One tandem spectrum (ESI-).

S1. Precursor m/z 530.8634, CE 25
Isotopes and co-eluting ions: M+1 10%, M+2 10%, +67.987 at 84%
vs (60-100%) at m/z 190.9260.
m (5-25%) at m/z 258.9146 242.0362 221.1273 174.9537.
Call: Reads as inorganic or metal-containing ion. Confidence 0.65. Retention 14.6 min.

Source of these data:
Source: Mus musculus
Instrument: Thermo Q Exactive Plus Orbitrap
Study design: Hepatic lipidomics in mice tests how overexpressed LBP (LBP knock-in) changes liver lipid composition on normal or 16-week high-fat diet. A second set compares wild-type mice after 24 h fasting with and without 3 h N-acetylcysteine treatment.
Material: liver
Method: negative mode, reversed phase C18
Genotype: LBP overexpression knock-in (LBP KI/KI)
Treatment: high-fat diet
Time: 16 weeks
Project: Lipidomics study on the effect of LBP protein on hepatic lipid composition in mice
